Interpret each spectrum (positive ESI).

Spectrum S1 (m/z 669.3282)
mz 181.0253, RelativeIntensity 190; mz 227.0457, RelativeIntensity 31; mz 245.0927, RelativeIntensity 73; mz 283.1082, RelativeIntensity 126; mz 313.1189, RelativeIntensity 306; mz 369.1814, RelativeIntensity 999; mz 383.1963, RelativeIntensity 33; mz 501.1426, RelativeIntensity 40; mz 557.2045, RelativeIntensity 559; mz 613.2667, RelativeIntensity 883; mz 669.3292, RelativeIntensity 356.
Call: Precursor loses C4H8 to 613.2667. Formula candidates: C41H46N2NaO5+, score 0.15. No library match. Eluted at 20.5 min.

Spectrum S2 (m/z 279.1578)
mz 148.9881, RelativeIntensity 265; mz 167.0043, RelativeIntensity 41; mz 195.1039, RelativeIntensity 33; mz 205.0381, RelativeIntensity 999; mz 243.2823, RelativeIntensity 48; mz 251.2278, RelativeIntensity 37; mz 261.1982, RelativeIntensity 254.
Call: The ion is C16H23O4+. A better scan would help confirm this. Some main peaks are unassigned, so the spectrum may be mixed. Eluted at 20.8 min.

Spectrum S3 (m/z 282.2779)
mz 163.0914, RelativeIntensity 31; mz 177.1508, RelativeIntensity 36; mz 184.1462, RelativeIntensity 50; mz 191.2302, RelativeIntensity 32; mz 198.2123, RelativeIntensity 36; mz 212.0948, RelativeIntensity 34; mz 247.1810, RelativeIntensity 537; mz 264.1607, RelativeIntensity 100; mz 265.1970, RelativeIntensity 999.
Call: The ion is C18H36NO+. A better scan would help confirm this. Some main peaks are unassigned, so the spectrum may be mixed. Eluted at 20.8 min.

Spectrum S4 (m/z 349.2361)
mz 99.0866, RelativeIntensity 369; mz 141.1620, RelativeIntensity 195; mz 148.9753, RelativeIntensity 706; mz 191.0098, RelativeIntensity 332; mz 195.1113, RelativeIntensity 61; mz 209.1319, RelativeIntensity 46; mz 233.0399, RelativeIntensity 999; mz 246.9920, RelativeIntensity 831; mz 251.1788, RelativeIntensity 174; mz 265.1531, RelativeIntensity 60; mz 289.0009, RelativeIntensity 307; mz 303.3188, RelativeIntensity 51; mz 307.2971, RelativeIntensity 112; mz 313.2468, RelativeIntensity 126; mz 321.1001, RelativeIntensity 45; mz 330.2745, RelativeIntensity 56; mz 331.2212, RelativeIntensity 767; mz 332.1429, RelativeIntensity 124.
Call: Tentative composition C21H33O4+. Some main peaks are unassigned, so the spectrum may be mixed. Eluted at 20.9 min.

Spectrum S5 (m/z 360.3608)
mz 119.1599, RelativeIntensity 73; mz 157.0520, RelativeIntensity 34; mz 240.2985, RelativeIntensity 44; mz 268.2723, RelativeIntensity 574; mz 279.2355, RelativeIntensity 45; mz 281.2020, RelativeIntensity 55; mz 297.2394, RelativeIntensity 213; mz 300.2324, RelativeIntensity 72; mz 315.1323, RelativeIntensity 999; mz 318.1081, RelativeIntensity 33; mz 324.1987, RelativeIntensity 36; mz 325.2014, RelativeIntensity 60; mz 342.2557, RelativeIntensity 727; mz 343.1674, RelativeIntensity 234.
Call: The ion is C25H46N+. A better scan would help confirm this. Some main peaks are unassigned, so the spectrum may be mixed. Eluted at 20.9 min.

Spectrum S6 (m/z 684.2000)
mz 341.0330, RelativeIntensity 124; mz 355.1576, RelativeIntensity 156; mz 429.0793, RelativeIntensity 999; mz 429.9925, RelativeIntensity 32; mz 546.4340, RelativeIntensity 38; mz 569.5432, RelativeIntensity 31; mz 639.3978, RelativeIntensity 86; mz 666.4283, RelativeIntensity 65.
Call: Likely siloxane background ion. A better scan would help confirm this. Confidence 0.93. Eluted at 21.0 min.

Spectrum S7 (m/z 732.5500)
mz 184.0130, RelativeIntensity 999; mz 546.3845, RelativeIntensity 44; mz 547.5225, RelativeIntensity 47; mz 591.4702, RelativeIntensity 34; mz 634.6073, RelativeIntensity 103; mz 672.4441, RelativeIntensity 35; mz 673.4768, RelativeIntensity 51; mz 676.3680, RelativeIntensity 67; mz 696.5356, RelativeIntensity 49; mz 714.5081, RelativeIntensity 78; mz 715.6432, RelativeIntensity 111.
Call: Tentative composition C40H79NO8P+. Class: Glycerophospholipids. Confidence 0.54. Eluted at 21.1 min.
Peak formulas, by exact mass: m/z 673.4768 C37H70O8P+ loss of C3H9N

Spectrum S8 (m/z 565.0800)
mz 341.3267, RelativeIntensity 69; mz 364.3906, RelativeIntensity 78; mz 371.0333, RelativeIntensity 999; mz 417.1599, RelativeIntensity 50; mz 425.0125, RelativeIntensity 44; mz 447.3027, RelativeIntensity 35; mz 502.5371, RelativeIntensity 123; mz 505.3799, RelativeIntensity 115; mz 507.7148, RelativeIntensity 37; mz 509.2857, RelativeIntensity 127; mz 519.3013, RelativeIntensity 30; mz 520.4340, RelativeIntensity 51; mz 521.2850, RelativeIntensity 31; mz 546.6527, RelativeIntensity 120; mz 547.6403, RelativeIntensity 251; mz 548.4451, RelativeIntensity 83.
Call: Tentative composition C16H27N2O16P2+. A better scan would help confirm this. Confidence 0.63. Eluted at 21.1 min.
Possible structures for C16H26N2O16P2 [M+H]+ (probability): dTDP-D-glucose, Cc1cn(C2CC(O)C(COP(=O)(O)OP(=O)(O)OC3OC(CO)C(O)C(O)C3O)O2)c(=O)[nH]c1=O, p=0.21 | none of these, p=0.79

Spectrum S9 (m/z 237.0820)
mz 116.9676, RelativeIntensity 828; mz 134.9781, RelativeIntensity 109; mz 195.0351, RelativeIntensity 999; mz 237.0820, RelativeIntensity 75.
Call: Likely calcium adduct ion: CaC8H21O3S+. Confidence 0.93. Eluted at 21.2 min.

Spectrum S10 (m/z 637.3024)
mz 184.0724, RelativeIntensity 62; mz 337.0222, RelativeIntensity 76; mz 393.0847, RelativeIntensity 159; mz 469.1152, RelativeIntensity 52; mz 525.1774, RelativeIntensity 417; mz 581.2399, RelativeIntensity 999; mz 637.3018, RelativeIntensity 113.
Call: Precursor loses C4H8 to 581.2399. Formula candidates: C29H49O15+, score 0.84. The first would be C29H48O15 as [M+H]+. Under C29H49O15+: peaks explained: 581.2399 C25H41O15+, 525.1774 C21H33O15+, 469.1152 C17H25O15+, 393.0847 C11H21O15+, 337.0222 C7H13O15+. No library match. Eluted at 21.2 min.

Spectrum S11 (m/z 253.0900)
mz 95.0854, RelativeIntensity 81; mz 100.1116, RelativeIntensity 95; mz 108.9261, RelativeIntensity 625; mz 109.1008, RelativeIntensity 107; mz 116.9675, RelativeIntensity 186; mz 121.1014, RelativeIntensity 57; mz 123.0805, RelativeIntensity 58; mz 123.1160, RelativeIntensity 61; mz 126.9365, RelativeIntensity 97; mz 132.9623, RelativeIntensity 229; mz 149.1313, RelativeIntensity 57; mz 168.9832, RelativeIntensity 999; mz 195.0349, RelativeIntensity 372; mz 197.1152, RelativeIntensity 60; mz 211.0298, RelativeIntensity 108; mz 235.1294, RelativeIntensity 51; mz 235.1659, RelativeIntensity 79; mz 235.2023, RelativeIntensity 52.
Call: Small ions: 149.1313 C11H17+, 123.1160 C9H15+, 123.0805 C8H11O+, 121.1014 C9H13+, 109.1008 C8H13+, 95.0854 C7H11+. No formula scored well. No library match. Eluted at 21.2 min.

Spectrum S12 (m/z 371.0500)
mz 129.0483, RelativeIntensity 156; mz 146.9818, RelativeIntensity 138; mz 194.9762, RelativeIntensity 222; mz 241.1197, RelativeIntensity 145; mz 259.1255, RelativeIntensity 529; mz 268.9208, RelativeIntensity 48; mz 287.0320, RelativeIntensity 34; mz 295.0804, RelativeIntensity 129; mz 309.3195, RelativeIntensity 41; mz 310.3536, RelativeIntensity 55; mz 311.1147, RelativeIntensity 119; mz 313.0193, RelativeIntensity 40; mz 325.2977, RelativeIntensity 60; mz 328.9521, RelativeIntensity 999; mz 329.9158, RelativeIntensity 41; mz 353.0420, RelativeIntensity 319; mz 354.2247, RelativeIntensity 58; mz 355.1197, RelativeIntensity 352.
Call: Likely metal adduct ion. A better scan would help confirm this. Confidence 0.60. Eluted at 21.3 min.

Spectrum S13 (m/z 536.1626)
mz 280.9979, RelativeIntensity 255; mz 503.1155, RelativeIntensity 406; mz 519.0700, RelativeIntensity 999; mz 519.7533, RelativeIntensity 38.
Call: Likely siloxane background ion. A better scan would help confirm this. Confidence 0.93. Eluted at 21.4 min.

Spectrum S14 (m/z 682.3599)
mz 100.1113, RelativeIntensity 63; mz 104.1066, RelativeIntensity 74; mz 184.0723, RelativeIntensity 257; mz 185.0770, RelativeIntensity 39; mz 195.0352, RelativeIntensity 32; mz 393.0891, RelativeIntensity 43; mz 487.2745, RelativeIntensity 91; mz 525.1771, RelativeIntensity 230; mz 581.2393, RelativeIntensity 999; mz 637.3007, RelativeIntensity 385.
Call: Precursor loses C2H7N to 637.3007. Small ions: 104.1066 C5H14NO+, 100.1113 C6H14N+. No formula scored well. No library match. Eluted at 21.4 min.

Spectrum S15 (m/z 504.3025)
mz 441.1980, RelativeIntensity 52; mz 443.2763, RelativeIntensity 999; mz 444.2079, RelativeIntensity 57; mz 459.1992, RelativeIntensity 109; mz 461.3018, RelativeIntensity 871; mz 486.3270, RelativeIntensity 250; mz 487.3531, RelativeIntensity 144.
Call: The ion is C23H48NNaO7P+. A better scan would help confirm this. Eluted at 21.6 min.

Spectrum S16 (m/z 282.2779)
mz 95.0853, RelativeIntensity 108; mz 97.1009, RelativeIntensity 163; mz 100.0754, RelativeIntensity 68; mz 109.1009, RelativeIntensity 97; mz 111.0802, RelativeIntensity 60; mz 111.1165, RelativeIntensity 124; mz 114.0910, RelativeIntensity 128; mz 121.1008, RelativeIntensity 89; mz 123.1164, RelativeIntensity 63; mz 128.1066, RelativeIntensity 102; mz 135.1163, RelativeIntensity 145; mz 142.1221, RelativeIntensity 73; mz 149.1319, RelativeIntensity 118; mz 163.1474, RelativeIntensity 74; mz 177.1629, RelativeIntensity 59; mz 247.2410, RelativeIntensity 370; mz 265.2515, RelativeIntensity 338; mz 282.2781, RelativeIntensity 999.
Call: Tentatively the lipid FA 18:1 amide (C18H35NO, [M+H]+). Confidence 0.61. Eluted at 21.8 min.
Peak formulas, by exact mass: m/z 282.2781 C18H36NO+ (precursor) | m/z 265.2515 C18H33O+ loss of NH3 | m/z 247.2410 C18H31+ loss of H2O + NH3 | m/z 149.1319 C11H17+ | m/z 142.1221 C8H16NO+ | m/z 135.1163 C10H15+ | m/z 128.1066 C7H14NO+ | m/z 123.1164 C9H15+ | m/z 121.1008 C9H13+ | m/z 114.0910 C6H12NO+ | m/z 111.1165 C8H15+ | m/z 111.0802 C7H11O+ | m/z 109.1009 C8H13+ | m/z 100.0754 C5H10NO+ | m/z 97.1009 C7H13+ | m/z 95.0853 C7H11+

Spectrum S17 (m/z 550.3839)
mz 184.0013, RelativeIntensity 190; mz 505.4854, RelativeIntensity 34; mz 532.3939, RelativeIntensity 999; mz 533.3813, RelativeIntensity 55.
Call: Tentative composition C28H57NO7P+. Some main peaks are unassigned, so the spectrum may be mixed. Eluted at 21.8 min.

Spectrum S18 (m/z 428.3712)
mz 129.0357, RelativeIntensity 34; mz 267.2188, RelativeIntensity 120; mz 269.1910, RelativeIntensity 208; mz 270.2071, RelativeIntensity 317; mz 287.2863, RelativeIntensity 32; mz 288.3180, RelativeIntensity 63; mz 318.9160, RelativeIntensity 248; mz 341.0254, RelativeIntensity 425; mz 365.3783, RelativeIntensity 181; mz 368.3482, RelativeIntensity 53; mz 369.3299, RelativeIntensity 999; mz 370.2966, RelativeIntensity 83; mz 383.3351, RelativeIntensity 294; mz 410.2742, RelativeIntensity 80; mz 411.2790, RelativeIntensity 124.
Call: Tentative composition C25H50NO4+. Some main peaks are unassigned, so the spectrum may be mixed. Eluted at 21.8 min.

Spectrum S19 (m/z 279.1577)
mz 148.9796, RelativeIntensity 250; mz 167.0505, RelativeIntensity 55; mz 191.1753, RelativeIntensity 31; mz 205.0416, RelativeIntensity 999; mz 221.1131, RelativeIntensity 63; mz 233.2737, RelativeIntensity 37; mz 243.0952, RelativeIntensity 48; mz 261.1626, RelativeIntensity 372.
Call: The ion is C16H23O4+. A better scan would help confirm this. Some main peaks are unassigned, so the spectrum may be mixed. Eluted at 21.9 min.

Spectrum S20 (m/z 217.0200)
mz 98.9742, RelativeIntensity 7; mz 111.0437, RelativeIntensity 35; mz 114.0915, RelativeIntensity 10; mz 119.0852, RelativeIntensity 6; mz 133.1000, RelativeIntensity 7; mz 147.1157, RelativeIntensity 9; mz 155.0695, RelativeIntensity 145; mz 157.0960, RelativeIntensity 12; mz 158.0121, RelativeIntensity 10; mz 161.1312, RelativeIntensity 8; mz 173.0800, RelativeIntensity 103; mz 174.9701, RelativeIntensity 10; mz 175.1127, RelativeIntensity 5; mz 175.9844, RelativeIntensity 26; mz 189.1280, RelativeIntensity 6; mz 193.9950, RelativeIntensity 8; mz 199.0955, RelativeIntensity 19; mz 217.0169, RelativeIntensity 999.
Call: No formula scored well. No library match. Eluted at 21.9 min.

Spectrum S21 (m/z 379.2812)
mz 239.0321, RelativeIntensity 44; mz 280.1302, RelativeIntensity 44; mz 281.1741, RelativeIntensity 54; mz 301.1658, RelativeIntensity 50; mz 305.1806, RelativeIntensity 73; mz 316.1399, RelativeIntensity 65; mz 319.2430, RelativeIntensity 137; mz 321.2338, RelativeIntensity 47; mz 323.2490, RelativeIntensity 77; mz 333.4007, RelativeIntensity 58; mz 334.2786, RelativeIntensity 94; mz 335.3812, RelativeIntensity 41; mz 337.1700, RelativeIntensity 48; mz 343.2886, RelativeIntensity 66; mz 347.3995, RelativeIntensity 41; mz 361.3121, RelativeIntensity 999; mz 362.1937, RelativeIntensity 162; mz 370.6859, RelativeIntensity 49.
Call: Tentative composition C21H40NaO4+. This ion alone may not settle the call. Some main peaks are unassigned, so the spectrum may be mixed. Eluted at 22.0 min.

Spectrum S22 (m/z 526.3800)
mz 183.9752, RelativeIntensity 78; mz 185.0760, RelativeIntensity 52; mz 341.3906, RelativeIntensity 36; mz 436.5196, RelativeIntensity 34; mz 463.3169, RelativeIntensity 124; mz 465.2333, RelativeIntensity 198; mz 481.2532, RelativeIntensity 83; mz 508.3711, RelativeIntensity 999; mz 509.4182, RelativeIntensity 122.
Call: Precursor loses H2O to 508.3711. Formula candidates: C28H52N3O6+, score 0.17. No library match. Eluted at 22.0 min.

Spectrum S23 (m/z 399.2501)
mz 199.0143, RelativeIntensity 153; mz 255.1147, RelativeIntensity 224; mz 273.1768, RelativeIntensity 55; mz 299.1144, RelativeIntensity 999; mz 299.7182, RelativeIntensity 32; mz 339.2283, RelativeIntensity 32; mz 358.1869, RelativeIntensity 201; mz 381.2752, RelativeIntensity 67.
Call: Tentative composition C18H40O7P+. A better scan would help confirm this. Some main peaks are unassigned, so the spectrum may be mixed. Eluted at 22.0 min.

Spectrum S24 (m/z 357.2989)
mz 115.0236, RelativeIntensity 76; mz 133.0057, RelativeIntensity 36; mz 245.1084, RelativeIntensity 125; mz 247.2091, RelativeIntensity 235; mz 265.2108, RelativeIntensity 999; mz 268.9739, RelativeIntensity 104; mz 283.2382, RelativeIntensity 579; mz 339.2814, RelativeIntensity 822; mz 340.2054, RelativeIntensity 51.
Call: The ion is C21H41O4+. A better scan would help confirm this. Some main peaks are unassigned, so the spectrum may be mixed. Eluted at 22.0 min.

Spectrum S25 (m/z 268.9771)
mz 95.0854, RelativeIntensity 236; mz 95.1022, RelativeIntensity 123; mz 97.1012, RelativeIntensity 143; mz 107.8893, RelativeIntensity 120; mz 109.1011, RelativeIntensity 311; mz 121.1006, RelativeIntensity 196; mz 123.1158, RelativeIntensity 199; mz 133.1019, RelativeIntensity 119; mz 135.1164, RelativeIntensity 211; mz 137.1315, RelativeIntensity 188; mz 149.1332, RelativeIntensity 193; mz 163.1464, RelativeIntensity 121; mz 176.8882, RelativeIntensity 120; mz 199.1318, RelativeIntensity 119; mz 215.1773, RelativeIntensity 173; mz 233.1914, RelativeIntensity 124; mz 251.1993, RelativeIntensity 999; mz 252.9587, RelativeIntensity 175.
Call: No formula scored well. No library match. Eluted at 22.1 min.

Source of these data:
Organism: Mus musculus
Acquired on: LTQ Orbitrap Velos
Time: 1 days
Material: lung
Method: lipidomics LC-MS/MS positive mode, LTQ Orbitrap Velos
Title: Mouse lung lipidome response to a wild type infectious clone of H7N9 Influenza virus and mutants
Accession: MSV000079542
